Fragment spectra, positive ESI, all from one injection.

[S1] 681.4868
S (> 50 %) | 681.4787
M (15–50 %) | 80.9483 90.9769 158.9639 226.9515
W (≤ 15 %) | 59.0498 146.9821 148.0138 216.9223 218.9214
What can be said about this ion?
Fragments with one fitting formula: 59.0498 C3H7O+. No confident formula. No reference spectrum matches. tR 73.0 min.

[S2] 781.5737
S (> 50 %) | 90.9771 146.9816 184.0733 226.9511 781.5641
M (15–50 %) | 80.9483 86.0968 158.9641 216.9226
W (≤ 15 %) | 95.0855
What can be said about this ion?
Fragments with one fitting formula: 95.0855 C7H11+, 86.0968 C5H12N+. No confident formula. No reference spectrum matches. tR 73.0 min.

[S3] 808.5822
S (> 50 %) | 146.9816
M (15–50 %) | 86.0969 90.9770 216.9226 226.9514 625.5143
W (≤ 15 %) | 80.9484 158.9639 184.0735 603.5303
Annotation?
Main product ions: 146.9816 C2H5NaO4P+, 86.0969 C5H12N+. Ion C44H84NNaO8P+, likely [M+Na]+ of C44H84NO8P; structure open. tR 73.0 min.

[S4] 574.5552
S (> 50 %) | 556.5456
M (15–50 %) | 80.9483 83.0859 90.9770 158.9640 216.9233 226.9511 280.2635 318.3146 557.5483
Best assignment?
Precursor loses H2O to 556.5456. Fragment formulas: 556.5456 C38H70NO+, 280.2635 C18H34NO+, 83.0859 C6H11+. Best ion formula, uncertain: C38H72NO2+. tR 73.0 min.

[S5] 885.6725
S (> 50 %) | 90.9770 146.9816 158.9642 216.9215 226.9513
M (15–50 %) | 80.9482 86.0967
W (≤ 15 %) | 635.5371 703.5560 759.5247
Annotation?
Fragments with one fitting formula: 86.0967 C5H12N+. Possible markers: 86.0967 (leucine or isoleucine immonium). No confident formula. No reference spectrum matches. tR 73.0 min.

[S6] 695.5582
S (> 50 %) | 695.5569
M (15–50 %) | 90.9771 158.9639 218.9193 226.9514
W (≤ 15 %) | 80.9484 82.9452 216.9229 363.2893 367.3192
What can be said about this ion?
Likely inorganic or metal-containing ion. tR 73.0 min.

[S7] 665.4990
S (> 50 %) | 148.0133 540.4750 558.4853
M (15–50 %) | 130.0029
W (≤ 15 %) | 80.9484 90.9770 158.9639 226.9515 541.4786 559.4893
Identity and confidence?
Ion C36H71N2NaO5P+, likely [M+Na]+ of C36H71N2O5P; structure open. Another ion of the same compound would help confirm this. tR 73.1 min.

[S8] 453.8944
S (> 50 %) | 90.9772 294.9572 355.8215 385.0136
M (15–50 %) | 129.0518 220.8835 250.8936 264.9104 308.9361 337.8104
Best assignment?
Likely inorganic or metal-containing ion. tR 73.1 min.

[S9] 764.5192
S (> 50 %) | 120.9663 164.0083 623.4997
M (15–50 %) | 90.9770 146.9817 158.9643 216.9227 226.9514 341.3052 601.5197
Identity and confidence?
Peaks explained: 341.3052 C21H41O3+, 164.0083 C2H8NNaO4P+, 146.9817 C2H5NaO4P+. Best ion formula, uncertain: C41H76NNaO8P+. tR 73.1 min.

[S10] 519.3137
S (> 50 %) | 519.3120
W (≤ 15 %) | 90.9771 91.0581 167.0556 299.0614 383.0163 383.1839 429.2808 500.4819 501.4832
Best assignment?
No confident formula. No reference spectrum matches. tR 73.1 min.

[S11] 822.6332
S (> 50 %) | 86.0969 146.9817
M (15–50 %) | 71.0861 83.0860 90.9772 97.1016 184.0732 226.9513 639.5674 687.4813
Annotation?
Assigned ions: 146.9817 C2H5NaO4P+, 86.0969 C5H12N+. Best ion formula, uncertain: C46H90NNaO7P+. tR 73.2 min.

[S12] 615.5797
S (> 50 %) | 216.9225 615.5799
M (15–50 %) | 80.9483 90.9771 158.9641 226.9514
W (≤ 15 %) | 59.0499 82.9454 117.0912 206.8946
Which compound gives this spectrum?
Likely inorganic or metal-containing ion. tR 73.2 min.

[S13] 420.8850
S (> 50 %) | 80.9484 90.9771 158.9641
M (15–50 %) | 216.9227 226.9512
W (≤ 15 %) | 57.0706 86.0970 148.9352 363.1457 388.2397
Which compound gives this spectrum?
Likely inorganic or metal-containing ion. tR 73.2 min.

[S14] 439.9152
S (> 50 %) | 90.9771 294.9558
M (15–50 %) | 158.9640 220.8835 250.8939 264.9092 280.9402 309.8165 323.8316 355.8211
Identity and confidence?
Likely inorganic or metal-containing ion. tR 73.3 min.

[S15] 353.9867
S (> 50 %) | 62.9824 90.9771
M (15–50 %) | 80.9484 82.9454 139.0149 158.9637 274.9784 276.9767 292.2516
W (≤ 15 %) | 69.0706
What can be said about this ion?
Likely inorganic or metal-containing ion. tR 73.3 min.

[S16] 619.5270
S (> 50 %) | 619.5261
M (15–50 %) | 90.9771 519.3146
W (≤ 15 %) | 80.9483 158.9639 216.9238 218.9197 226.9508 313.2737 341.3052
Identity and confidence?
Likely inorganic or metal-containing ion. tR 73.3 min.

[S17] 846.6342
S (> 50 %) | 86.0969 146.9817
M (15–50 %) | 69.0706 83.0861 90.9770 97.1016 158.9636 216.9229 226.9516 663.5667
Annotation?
Best ion formula, uncertain: C48H90NNaO7P+. The call may need more than this one scan. tR 73.3 min.

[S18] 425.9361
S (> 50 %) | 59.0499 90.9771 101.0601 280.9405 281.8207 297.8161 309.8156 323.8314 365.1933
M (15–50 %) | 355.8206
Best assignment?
Likely inorganic or metal-containing ion. tR 73.4 min.

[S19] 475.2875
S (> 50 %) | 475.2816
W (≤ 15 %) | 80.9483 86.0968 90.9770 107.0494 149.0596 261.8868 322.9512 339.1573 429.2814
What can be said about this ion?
Fragments with one fitting formula: 107.0494 C7H7O+, 86.0968 C5H12N+. Possible markers: 86.0968 (leucine or isoleucine immonium). No confident formula. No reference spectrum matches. tR 73.4 min.

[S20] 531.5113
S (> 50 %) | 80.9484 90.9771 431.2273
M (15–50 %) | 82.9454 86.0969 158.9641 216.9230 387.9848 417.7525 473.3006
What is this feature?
Likely inorganic or metal-containing ion. tR 73.4 min.

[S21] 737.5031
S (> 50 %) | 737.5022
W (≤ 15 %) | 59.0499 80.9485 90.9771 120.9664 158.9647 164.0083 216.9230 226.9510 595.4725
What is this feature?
No confident formula. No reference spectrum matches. tR 73.4 min.

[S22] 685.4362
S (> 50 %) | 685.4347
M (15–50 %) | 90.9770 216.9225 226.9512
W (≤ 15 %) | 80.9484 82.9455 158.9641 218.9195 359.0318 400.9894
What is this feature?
No confident formula. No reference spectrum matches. tR 73.4 min.

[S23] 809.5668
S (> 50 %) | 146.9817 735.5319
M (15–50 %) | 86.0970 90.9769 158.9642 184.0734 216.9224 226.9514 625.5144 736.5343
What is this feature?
Fragments with one fitting formula: 86.0970 C5H12N+. No confident formula. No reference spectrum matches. tR 73.5 min.

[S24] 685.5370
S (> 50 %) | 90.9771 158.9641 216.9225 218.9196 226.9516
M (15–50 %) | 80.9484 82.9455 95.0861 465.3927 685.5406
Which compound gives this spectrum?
Main product ions: 465.3927 C27H54NaO4+, 95.0861 C7H11+. Best ion formula, uncertain: C41H74NaO6+. tR 73.5 min.

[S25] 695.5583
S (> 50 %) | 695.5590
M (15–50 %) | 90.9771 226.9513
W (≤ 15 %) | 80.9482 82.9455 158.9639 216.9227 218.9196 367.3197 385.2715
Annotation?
Likely inorganic or metal-containing ion. tR 73.5 min.

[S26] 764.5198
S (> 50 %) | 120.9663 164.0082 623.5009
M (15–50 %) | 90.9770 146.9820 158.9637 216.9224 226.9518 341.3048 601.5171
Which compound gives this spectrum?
Assigned ions: 601.5171 C37H70NaO4+, 164.0082 C2H8NNaO4P+. Ion C41H76NNaO8P+, likely [M+Na]+ of C41H76NO8P; structure open. tR 73.6 min.

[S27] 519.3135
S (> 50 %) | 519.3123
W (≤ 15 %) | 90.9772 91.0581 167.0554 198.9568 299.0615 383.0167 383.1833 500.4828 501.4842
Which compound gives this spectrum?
No confident formula. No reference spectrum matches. tR 73.6 min.

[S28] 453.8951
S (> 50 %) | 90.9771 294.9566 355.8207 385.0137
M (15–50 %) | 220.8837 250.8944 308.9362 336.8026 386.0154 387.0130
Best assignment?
Likely inorganic or metal-containing ion. tR 73.6 min.

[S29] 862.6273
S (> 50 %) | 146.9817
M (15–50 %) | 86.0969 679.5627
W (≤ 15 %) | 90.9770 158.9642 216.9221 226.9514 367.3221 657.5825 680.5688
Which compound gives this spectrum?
Fragment formulas: 367.3221 C23H43O3+, 146.9817 C2H5NaO4P+, 86.0969 C5H12N+. Best ion formula, uncertain: C48H90NNaO8P+. tR 73.6 min.

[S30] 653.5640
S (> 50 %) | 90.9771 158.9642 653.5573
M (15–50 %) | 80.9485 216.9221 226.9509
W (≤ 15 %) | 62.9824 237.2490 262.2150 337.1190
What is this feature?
Likely inorganic or metal-containing ion. tR 73.6 min.

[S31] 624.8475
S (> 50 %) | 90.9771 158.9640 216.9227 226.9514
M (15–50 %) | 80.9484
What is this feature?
Likely inorganic or metal-containing ion. tR 73.6 min.

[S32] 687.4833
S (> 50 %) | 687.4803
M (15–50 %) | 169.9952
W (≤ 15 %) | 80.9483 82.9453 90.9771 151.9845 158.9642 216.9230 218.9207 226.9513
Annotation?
No confident formula. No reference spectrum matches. tR 73.6 min.

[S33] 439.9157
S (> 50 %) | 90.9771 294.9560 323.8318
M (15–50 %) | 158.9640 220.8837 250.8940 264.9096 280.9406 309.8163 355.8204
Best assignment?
Likely inorganic or metal-containing ion. tR 73.6 min.

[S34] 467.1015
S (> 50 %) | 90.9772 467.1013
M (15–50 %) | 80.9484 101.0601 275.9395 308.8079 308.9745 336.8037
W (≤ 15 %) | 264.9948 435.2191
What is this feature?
Likely inorganic or metal-containing ion. tR 73.6 min.

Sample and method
Source: Bathymodiolus brooksi
MS platform: Q Exactive
Preparation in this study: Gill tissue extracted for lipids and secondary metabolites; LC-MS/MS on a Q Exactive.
Study design: Gill tissue from different Bathymodiolus mussel species was extracted to profile lipids and secondary metabolites by LC-MS/MS. The design compares species, with several individuals per species.
Sample metadata: material: gill tissue
Project: Bathymodiolus comp
